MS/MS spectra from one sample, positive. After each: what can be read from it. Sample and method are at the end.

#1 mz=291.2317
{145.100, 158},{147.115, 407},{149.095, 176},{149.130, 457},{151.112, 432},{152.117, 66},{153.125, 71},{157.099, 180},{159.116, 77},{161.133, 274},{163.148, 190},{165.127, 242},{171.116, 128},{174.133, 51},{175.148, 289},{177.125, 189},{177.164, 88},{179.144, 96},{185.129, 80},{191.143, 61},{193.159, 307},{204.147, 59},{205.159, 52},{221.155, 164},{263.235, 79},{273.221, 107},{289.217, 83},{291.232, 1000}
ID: Ion formula C19H31O2+; adduct and structure open. RT = 189 s

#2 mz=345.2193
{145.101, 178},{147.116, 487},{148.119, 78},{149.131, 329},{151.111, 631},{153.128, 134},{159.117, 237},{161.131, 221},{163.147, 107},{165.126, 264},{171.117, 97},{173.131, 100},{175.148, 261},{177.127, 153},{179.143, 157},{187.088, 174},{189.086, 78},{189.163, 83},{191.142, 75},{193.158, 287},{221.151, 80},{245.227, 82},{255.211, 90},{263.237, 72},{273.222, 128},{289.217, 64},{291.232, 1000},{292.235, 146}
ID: Small ions: 173.131 C13H17+, 171.117 C13H15+, 159.117 C12H15+. Formula: undetermined. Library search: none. RT = 196 s

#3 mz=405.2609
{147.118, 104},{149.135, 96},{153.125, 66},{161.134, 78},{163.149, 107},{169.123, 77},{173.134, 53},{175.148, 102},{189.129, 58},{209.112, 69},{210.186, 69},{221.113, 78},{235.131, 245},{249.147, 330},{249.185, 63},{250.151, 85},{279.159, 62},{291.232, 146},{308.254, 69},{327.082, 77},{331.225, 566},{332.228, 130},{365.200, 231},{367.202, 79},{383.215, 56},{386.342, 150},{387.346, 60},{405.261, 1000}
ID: Best ion formula, uncertain: C22H38NaO5+. RT = 200 s.
Chance of each structure for C22H38O5 [M+Na]+: Unoprostone, CCCCCCCC(=O)CCC1C(O)CC(O)C1CC=CCCCC(=O)O, p=0.22; none of these, p=0.78
Peak assignments: 235.131 C12H20NaO3+; 249.147 C15H21O3+; 249.185 C16H25O2+; 279.159 C16H23O4+; 405.261 precursor

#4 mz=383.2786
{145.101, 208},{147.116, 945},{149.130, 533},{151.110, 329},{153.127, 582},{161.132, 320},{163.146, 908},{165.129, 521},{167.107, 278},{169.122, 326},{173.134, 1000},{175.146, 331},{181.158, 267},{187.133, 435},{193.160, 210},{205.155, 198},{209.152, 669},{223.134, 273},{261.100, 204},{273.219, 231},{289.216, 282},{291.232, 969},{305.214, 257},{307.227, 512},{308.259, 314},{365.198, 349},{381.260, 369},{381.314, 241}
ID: Likely formula C22H38O5 ([M+H]+, ion C22H39O5+). RT = 206 s

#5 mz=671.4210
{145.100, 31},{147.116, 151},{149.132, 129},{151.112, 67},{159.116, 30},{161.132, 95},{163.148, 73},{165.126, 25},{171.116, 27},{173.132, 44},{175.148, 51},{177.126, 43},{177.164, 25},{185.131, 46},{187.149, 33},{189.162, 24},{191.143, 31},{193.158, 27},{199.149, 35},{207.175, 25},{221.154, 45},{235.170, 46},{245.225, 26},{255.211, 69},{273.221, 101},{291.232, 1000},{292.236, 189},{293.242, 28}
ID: Formula: undetermined. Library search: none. RT = 206 s

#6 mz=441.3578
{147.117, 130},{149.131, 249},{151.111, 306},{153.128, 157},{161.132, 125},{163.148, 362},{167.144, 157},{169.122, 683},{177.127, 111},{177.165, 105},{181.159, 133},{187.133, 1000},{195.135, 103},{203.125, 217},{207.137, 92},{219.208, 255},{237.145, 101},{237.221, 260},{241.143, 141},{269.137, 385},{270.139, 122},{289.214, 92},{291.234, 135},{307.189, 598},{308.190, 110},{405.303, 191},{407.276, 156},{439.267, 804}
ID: Likely formula C26H48O5 ([M+H]+, ion C26H49O5+). RT = 210 s

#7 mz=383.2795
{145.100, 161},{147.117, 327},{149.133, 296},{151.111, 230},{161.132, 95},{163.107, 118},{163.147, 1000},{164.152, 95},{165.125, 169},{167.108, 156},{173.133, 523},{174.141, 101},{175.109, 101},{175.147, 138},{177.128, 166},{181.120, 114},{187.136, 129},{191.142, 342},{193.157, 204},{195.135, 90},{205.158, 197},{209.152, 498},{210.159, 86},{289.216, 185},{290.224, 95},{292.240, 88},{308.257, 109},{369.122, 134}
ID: Likely formula C22H38O5 ([M+H]+, ion C22H39O5+). RT = 213 s.
Peak assignments: 173.133 C13H17+; 193.157 C13H21O+; 205.158 C14H21O+; 289.216 C19H29O2+ loss of C3H10O3

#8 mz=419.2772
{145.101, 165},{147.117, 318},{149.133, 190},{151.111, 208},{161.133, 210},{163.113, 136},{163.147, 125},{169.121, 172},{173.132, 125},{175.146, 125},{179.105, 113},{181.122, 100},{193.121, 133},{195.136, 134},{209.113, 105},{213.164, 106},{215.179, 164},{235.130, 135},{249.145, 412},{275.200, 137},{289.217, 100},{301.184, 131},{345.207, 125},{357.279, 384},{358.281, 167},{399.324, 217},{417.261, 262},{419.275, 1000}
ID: Best ion formula, uncertain: C23H40NaO5+. RT = 213 s.
Peak assignments: 169.121 C10H17O2+; 173.132 C13H17+; 179.105 C11H15O2+; 181.122 C11H17O2+; 193.121 C12H17O2+; 195.136 C10H20NaO2+; 213.164 C16H21+; 215.179 C16H23+; 235.130 C12H20NaO3+; 249.145 C13H22NaO3+; 275.200 C18H27O2+; 289.217 C19H29O2+; 419.275 precursor

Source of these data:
MS platform: maXis
Sample metadata: run type: standard; method: LC-MS/MS, maXis Q-ToF, positive mode; material: synthetic acyl ester mixture with fatty acid C19:2
Dataset: Synthetic mixtures of acyl esters
Repository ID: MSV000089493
